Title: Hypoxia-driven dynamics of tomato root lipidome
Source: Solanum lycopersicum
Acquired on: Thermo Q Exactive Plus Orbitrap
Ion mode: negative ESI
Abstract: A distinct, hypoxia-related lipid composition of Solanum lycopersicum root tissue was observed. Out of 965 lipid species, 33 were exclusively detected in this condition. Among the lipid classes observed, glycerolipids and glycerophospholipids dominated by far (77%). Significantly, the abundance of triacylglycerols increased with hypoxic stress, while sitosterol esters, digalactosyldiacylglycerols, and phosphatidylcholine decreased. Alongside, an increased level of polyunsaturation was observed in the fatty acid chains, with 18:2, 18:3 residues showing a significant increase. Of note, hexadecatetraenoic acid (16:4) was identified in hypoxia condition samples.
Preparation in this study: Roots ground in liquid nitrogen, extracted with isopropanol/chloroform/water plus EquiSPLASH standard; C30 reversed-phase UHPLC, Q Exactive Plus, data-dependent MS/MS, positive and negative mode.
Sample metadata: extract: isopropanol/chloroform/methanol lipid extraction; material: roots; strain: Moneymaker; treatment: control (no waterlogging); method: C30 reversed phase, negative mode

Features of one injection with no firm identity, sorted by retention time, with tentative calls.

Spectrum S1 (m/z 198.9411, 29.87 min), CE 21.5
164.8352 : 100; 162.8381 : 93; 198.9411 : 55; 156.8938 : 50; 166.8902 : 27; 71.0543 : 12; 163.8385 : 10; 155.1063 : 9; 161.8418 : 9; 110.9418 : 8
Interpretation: Likely inorganic or metal-containing ion. The spectrum may be mixed.

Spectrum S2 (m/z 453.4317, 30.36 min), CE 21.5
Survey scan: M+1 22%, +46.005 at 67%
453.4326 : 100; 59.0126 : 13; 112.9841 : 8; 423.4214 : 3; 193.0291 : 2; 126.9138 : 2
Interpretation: Ion formula probably C29H57O3-.

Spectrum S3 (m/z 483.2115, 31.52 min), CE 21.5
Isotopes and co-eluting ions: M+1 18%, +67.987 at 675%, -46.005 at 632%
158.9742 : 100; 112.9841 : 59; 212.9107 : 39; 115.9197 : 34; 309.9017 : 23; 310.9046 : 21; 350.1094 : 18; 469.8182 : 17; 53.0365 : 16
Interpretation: Ion formula probably C24H32N2NaO7-. Another ion of the same compound would help confirm this. Some main peaks are unassigned, so the spectrum may be mixed.

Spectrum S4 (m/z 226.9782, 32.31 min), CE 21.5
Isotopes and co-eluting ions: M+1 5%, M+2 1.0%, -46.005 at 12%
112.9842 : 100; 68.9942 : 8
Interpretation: Likely inorganic or metal-containing ion.

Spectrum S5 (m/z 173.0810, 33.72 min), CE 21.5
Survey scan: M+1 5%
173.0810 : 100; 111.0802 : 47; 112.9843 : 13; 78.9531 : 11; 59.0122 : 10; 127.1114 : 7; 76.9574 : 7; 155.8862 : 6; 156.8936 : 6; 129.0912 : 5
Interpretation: Precursor loses CO2 to 129.0912.

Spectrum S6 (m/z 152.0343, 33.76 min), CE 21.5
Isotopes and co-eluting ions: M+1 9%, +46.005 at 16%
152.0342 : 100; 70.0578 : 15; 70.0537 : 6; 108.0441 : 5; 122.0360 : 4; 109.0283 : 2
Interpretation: Precursor loses HNCO to 109.0283, CO2 to 108.0441.

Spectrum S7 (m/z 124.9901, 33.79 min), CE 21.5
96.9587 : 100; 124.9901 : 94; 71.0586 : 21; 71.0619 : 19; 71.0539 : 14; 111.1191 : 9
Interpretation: Precursor loses C2H4 to 96.9587.

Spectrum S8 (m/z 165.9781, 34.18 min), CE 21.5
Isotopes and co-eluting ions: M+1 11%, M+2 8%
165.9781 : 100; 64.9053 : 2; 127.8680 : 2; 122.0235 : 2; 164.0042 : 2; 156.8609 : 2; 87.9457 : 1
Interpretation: Likely inorganic or metal-containing ion.
